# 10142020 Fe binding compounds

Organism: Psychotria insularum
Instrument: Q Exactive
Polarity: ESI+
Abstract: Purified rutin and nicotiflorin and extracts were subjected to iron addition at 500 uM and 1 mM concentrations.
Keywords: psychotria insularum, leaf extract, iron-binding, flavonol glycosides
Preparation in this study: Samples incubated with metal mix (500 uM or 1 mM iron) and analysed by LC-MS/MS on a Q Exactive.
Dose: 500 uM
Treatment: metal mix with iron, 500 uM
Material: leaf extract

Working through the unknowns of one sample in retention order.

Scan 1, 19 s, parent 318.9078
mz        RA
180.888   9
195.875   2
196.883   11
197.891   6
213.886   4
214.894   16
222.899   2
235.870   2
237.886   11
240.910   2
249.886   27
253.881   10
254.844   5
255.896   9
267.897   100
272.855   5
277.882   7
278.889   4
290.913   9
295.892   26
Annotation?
Reads as inorganic or metal-containing ion.

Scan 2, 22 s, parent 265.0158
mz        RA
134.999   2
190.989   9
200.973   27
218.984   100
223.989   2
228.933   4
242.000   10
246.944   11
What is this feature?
Reads as metal adduct ion.

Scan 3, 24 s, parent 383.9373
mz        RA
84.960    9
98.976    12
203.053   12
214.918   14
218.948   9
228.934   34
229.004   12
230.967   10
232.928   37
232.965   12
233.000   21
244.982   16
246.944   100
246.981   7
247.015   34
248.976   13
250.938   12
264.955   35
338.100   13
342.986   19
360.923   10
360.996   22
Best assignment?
Reads as inorganic or metal-containing ion.

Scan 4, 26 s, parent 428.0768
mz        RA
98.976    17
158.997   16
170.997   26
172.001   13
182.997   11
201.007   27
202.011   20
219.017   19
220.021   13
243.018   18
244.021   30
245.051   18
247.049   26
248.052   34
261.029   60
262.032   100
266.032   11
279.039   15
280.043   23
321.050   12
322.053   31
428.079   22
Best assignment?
Reads as metal adduct ion.

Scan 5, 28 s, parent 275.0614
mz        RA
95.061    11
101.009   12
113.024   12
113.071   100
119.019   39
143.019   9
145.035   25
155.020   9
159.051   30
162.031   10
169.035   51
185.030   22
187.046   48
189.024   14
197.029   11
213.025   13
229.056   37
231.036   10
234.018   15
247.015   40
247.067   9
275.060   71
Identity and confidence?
Losses from the precursor: CH2O2 to 229.056. Low-mass fragments fit 95.061 C5H7N2+.

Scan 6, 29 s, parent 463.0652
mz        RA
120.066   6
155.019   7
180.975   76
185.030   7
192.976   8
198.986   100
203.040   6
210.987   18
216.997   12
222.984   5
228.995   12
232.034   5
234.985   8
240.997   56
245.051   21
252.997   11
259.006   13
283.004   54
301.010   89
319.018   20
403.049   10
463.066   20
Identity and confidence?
Losses from the precursor: C6H12O6 to 283.004. Low-mass fragments fit 120.066 C4H10NO3+.

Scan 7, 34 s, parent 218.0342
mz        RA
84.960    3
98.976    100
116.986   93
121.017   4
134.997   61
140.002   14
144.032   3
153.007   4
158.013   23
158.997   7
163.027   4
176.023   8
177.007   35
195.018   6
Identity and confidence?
Reads as inorganic or metal-containing ion.

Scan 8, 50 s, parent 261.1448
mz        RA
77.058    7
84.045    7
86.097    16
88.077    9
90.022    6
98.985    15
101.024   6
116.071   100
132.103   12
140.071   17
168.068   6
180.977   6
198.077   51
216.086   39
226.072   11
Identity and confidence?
Best ion formula, uncertain: C11H21N2O5+.
Peak formulas, by exact mass: 198.077 C9H12NO4+ (loss of C2H9NO); 140.071 C7H10NO2+; 132.103 C6H14NO2+; 116.071 C5H10NO2+; 101.024 C4H5O3+; 88.077 C4H10NO+; 86.097 C5H12N+; 84.045 C4H6NO+

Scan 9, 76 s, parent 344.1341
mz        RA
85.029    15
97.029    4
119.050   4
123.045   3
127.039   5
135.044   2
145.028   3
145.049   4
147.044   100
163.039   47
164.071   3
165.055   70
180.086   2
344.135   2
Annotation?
[M+NH4]+ of C15H18O8; a weak lead is Coumaroyl Hexoside, O=C(C=Cc1ccc(O)cc1)OC1OC(CO)C(O)C(O)C1O or something close to it. Likely class: Cinnamic acids and derivatives.
Possible structures for C15H18O8 [M+NH4]+ (probability): Coumaroyl Hexoside, O=C(C=Cc1ccc(O)cc1)OC1OC(CO)C(O)C(O)C1O: 0.55; O=C(C=Cc1ccccc1O)OC1OC(CO)C(O)C(O)C1O: 0.05; O=C(C=Cc1ccc(O)cc1)OCC1OC(O)C(O)C(O)C1O: 0.04; O=C(O)C=Cc1ccc(OC2OC(CO)C(O)C(O)C2O)cc1: 0.04; none of these: 0.32
Peak formulas, by exact mass: 344.135 precursor; 165.055 C9H9O3+; 163.039 C9H7O3+; 147.044 C9H7O2+; 145.049 C6H9O4+; 127.039 C6H7O3+; 119.050 C8H7O+; 85.029 C4H5O2+

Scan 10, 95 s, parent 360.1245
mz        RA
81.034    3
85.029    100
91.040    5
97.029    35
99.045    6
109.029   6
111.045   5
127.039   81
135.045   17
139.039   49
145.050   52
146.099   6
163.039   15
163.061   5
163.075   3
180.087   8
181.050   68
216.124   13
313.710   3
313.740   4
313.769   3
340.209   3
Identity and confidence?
Candidate ion formulas, none certain: C19H19FNO5+, score 0.78. Assuming C19H19FNO5+: fragment formulas: 181.050 C9H9O4+, 163.061 C6H11O5+, 163.039 C9H7O3+, 146.099 C7H13FNO+, 145.050 C6H9O4+, 139.039 C7H7O3+, 135.045 C8H7O2+, 127.039 C6H7O3+, 111.045 C6H7O2+, 109.029 C6H5O2+, 99.045 C5H7O2+, 91.040 C3H7O3+, 85.029 C4H5O2+.

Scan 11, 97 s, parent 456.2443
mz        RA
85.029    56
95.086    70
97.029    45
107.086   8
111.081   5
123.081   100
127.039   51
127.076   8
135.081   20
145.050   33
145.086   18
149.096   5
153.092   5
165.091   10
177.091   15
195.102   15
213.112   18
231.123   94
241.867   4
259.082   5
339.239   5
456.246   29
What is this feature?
Candidate ion formulas, none certain: C19H38NO11+, score 0.90. If right, neutral C19H34O11, [M+NH4]+. Assuming C19H38NO11+: peaks explained: 339.239 C16H35O7+, 231.123 C11H19O5+, 213.112 C11H17O4+, 195.102 C11H15O3+, 177.091 C11H13O2+, 165.091 C10H13O2+, 153.092 C9H13O2+, 149.096 C10H13O+, 145.086 C7H13O3+, 145.050 C6H9O4+, 135.081 C9H11O+, 127.076 C7H11O2+, 127.039 C6H7O3+, 123.081 C8H11O+, 111.081 C7H11O+, 107.086 C8H11+, 97.029 C5H5O2+, 95.086 C7H11+, 85.029 C4H5O2+.

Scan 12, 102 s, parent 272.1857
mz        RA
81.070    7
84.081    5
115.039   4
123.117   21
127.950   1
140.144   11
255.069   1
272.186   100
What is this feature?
[M+H]+ of C14H25NO4; a weak lead is COC(=O)CCC(=O)OC1CC(C)(C)NC(C)(C)C1 or something close to it.
Possible structures for C14H25NO4 [M+H]+ (probability): COC(=O)CCC(=O)OC1CC(C)(C)NC(C)(C)C1: 0.38; CC1(C)CC(OC(=O)CCCC(=O)O)CC(C)(C)N1: 0.37; none of these: 0.25
Peak formulas, by exact mass: 272.186 precursor; 140.144 C9H18N+; 123.117 C9H15+; 115.039 C5H7O3+; 84.081 C5H10N+; 81.070 C6H9+

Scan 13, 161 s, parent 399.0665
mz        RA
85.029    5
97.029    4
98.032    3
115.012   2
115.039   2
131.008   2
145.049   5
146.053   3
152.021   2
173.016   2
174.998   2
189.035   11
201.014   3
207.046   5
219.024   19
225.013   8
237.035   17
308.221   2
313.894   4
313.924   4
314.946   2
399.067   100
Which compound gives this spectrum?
Low-mass fragments fit 115.039 C5H7O3+, 97.029 C5H5O2+, 85.029 C4H5O2+.

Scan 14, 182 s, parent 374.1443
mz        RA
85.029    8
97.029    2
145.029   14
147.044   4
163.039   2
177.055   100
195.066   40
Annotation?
[M+NH4]+ of C16H20O9; a weak lead is COc1cc(C=CC(=O)O)ccc1OC1OC(CO)C(O)C(O)C1O or something close to it.
Possible structures for C16H20O9 [M+NH4]+ (probability): COc1cc(C=CC(=O)O)ccc1OC1OC(CO)C(O)C(O)C1O: 0.61; Feruloyl Hexoside, COc1cc(C=CC(=O)OC2OC(CO)C(O)C(O)C2O)ccc1O: 0.12; none of these: 0.27
Peak formulas, by exact mass: 195.066 C10H11O4+; 177.055 C10H9O3+; 145.029 C9H5O2+; 85.029 C4H5O2+

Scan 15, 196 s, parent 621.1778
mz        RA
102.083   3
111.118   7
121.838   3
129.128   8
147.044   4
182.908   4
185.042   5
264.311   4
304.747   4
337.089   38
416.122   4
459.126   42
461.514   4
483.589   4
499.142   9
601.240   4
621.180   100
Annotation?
Ion C27H34NaO15+, likely [M+Na]+ of C27H34O15; structure open.
Peak formulas, by exact mass: 621.180 precursor; 499.142 C20H28NaO13+; 337.089 C14H18NaO8+; 185.042 C6H10NaO5+; 147.044 C9H7O2+; 129.128 C8H17O+; 111.118 C8H15+
